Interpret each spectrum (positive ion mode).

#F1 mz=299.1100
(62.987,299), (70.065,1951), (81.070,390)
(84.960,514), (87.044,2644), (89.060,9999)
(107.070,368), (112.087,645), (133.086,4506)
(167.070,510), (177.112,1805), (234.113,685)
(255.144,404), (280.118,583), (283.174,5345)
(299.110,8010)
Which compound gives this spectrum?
By mass alone: 89.060 C4H9O2+, 87.044 C4H7O2+, 70.065 C4H8N+. Possible markers: 89.060 (polyethylene glycol unit), 70.065 (proline immonium). No confident formula. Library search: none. Retention 0.6 min.

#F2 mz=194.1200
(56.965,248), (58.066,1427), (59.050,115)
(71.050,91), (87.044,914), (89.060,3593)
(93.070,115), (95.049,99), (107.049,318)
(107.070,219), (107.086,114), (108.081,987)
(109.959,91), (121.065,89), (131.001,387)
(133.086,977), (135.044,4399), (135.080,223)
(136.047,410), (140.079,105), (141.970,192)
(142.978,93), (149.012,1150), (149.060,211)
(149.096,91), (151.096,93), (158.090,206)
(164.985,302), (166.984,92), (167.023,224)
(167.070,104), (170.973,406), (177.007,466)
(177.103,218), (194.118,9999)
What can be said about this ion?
Likely formula C11H15NO2 ([M+H]+, ion C11H16NO2+). Estimated probability 0.84. Retention 0.5 min.
Fragment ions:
- 194.118 C11H16NO2+ (precursor)
- 149.060 C9H9O2+
- 135.080 C9H11O+
- 135.044 C8H7O2+
- 108.081 C7H10N+
- 107.049 C7H7O+
- 87.044 C4H7O2+
- 58.066 C3H8N+

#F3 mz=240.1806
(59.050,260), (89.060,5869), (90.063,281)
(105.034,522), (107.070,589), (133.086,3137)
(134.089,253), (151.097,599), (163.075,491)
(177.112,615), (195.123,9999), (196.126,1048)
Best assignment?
[M+NH4]+ of C10H22O5, probably 3,6,9,12-Tetraoxatetradecan-1-ol, CCOCCOCCOCCOCCO. Likely class: Organooxygen compounds. Estimated probability 0.73. Retention 0.5 min.
Ranked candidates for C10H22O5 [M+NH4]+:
- 3,6,9,12-Tetraoxatetradecan-1-ol, CCOCCOCCOCCOCCO, p=0.73
- other, p=0.27
Fragment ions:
- 195.123 C8H19O5+
- 177.112 C8H17O4+
- 151.097 C6H15O4+ from *OCCOCCOCCO
- 107.070 C4H11O3+ from *OCCOCCO
- 89.060 C4H9O2+

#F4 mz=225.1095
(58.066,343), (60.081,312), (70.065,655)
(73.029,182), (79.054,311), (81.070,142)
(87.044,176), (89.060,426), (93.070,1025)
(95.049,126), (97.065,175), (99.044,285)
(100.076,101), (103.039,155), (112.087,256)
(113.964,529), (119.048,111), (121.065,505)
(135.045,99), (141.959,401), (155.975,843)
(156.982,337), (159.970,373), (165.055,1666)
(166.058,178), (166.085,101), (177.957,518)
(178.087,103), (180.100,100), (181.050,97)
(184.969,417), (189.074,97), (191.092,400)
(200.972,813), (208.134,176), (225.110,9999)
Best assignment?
By mass alone: 103.039 C4H7O3+, 89.060 C4H9O2+, 87.044 C4H7O2+, 81.070 C6H9+, 73.029 C3H5O2+, 70.065 C4H8N+, 60.081 C3H10N+, 58.066 C3H8N+. Possible markers: 89.060 (polyethylene glycol unit), 70.065 (proline immonium). No confident formula. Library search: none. Retention 0.5 min.

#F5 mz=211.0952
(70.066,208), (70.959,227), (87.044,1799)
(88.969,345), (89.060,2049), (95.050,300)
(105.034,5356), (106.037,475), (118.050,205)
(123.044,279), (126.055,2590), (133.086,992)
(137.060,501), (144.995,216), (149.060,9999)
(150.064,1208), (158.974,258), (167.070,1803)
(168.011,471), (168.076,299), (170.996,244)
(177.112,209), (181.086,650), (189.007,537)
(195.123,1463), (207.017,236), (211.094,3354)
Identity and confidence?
Likely formula C11H14O4 ([M+H]+, ion C11H15O4+). A better scan would help confirm this. Estimated probability 0.80. Retention 0.5 min.
Ranked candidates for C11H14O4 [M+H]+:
- 2-(2-Hydroxyethoxy)ethyl benzoate, O=C(OCCOCCO)c1ccccc1, p=0.35
- other, p=0.65
Fragment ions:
- 181.086 C10H13O3+
- 167.070 C9H11O3+
- 149.060 C9H9O2+
- 137.060 C8H9O2+
- 105.034 C7H5O+
- 89.060 C4H9O2+
- 87.044 C4H7O2+

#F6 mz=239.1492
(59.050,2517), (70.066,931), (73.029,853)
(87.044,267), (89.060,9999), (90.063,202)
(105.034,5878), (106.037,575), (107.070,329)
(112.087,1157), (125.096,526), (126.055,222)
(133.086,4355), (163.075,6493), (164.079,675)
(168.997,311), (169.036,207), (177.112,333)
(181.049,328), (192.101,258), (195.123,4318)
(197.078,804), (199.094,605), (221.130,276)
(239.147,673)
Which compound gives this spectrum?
Tentatively pentaethylene glycol, OCCOCCOCCOCCOCCO or a related isomer (C10H22O6, [M+H]+). Estimated probability 0.62. Retention 0.5 min.
Ranked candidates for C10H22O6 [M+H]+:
- pentaethylene glycol, OCCOCCOCCOCCOCCO, p=0.26
- other, p=0.74
Fragment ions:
- 239.147 C10H23O6+ (precursor)
- 195.123 C8H19O5+
- 133.086 C6H13O3+
- 125.096 C8H13O+
- 105.034 C7H5O+
- 89.060 C4H9O2+
- 73.029 C3H5O2+
- 59.050 C3H7O+

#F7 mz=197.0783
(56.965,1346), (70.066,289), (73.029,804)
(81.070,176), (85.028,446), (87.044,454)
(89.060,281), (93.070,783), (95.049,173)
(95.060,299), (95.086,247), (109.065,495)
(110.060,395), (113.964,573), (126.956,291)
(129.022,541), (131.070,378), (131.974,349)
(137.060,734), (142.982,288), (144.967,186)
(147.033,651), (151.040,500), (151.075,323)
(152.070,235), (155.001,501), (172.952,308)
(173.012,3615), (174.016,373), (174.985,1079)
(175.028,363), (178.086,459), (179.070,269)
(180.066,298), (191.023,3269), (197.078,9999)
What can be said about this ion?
Tentative composition C8H14NaO4+. A better scan would help confirm this. Retention 0.5 min.

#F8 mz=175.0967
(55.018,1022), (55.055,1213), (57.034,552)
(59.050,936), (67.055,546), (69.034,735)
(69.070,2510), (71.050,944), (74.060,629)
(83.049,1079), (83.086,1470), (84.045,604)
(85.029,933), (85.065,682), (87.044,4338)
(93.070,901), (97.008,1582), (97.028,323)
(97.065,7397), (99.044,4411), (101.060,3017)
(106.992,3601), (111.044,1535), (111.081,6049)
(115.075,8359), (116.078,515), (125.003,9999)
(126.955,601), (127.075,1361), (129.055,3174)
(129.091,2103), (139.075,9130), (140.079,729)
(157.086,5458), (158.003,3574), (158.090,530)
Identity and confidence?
Likely formula C8H14O4 ([M+H]+, ion C8H15O4+). Estimated probability 0.87. Retention 0.6 min.
Fragment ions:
- 157.086 C8H13O3+
- 139.075 C8H11O2+
- 129.091 C7H13O2+
- 129.055 C6H9O3+
- 127.075 C7H11O2+
- 115.075 C6H11O2+
- 111.081 C7H11O+
- 111.044 C6H7O2+
- 101.060 C5H9O2+
- 99.044 C5H7O2+
- 97.065 C6H9O+
- 93.070 C7H9+
- 87.044 C4H7O2+
- 85.065 C5H9O+
- 85.029 C4H5O2+
- 83.086 C6H11+
- 83.049 C5H7O+
- 71.050 C4H7O+
- 69.070 C5H9+
- 69.034 C4H5O+
- 67.055 C5H7+
- 59.050 C3H7O+
- 57.034 C3H5O+
- 55.055 C4H7+
- 55.018 C3H3O+

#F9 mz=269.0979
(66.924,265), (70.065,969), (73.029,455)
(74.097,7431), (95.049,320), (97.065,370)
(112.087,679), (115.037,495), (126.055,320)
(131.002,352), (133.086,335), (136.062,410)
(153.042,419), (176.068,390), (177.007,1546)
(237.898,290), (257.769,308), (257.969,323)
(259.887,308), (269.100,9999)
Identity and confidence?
By mass alone: 73.029 C3H5O2+. No confident formula. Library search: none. Retention 0.6 min.

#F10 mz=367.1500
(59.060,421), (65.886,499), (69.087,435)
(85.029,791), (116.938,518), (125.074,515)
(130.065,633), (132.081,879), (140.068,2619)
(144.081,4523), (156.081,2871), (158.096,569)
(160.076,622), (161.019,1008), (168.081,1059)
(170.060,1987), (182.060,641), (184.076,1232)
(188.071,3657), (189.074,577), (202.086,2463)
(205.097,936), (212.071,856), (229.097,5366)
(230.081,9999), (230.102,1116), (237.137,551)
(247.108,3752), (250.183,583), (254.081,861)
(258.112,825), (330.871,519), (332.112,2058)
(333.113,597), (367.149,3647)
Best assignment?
Likely 1-beta-D-Glucopyranosyl-L-tryptophan, NC(Cc1cn(C2OC(CO)C(O)C(O)C2O)c2ccccc12)C(=O)O or a close isomer (C17H22N2O7, [M+H]+). Estimated probability 0.72. Retention 0.5 min.
Ranked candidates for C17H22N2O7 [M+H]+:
- Tryptophan 2-C-mannoside, NC(Cc1c(C2OC(CO)C(O)C(O)C2O)[nH]c2ccccc12)C(=O)O, p=0.30
- O=C(O)C1Cc2c([nH]c3ccccc23)C(C(O)C(O)C(O)C(O)CO)N1, p=0.12
- 1-beta-D-Glucopyranosyl-L-tryptophan, NC(Cc1cn(C2OC(CO)C(O)C(O)C2O)c2ccccc12)C(=O)O, p=0.10
- other, p=0.48
Fragment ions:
- 367.149 C17H23N2O7+ (precursor)
- 332.112 C17H18NO6+
- 258.112 C15H16NO3+
- 254.081 C15H12NO3+
- 247.108 C13H15N2O3+
- 237.137 C16H17N2+
- 230.081 C13H12NO3+
- 229.097 C13H13N2O2+
- 205.097 C11H13N2O2+
- 202.086 C12H12NO2+
- 188.071 C11H10NO2+
- 184.076 C12H10NO+
- 182.060 C12H8NO+
- 170.060 C11H8NO+
- 168.081 C12H10N+
- 161.019 C4H5N2O5+
- 160.076 C10H10NO+
- 158.096 C11H12N+
- 156.081 C11H10N+
- 144.081 C10H10N+
- 132.081 C9H10N+
- 130.065 C9H8N+
- 85.029 C4H5O2+
- 59.060 C2H7N2+

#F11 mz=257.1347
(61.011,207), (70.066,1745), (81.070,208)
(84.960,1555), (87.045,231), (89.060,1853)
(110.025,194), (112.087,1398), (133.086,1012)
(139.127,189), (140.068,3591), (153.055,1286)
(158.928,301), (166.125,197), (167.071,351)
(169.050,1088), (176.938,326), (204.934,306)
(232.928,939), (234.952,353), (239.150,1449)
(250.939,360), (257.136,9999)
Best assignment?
By mass alone: 110.025 C5H4NO2+, 89.060 C4H9O2+, 87.045 C4H7O2+, 81.070 C6H9+. Possible markers: 89.060 (polyethylene glycol unit). No confident formula. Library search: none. Retention 0.6 min.

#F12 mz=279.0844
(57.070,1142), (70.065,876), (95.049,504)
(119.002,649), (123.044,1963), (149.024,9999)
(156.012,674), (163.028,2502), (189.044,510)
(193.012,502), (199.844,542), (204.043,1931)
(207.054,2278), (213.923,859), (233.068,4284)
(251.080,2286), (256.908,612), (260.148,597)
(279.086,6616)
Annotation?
Tentative composition C12H16NaO6+. Retention 0.6 min.

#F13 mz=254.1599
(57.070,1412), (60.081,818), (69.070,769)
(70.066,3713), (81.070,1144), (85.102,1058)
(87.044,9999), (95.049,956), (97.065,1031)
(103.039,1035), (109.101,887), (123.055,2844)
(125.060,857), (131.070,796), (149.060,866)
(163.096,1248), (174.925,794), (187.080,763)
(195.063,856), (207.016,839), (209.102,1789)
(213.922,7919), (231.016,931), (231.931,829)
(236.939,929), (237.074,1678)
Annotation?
Tentative composition C10H24NO6+. Estimated probability 0.85. Retention 0.6 min.
Fragment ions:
- 209.102 C8H17O6+
- 163.096 C7H15O4+
- 131.070 C6H11O3+
- 109.101 C8H13+
- 103.039 C4H7O3+
- 97.065 C6H9O+
- 95.049 C6H7O+
- 87.044 C4H7O2+
- 85.102 C6H13+
- 81.070 C6H9+
- 69.070 C5H9+
- 57.070 C4H9+

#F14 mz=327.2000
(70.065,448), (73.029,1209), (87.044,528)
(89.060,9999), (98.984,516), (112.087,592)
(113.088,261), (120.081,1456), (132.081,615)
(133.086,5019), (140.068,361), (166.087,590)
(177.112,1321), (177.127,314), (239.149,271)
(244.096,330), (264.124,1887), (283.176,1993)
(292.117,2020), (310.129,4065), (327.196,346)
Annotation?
By mass alone: 120.081 C8H10N+, 89.060 C4H9O2+, 87.044 C4H7O2+, 73.029 C3H5O2+. Possible markers: 89.060 (polyethylene glycol unit). No confident formula. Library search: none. Retention 0.6 min.

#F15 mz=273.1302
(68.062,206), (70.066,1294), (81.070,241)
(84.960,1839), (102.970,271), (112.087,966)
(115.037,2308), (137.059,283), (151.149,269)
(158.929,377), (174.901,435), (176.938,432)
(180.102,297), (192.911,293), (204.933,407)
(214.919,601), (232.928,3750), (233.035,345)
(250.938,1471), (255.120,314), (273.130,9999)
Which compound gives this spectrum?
By mass alone: 81.070 C6H9+, 70.066 C4H8N+. Possible markers: 70.066 (proline immonium). No confident formula. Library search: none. Retention 0.6 min.

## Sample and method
Sample origin: Homo sapiens
Mass spectrometer: Q Exactive
Run details: material: feces; time: day 7; extract: ethanol-water (9:1); method: C18 reverse phase, positive ESI, Q Exactive
MassIVE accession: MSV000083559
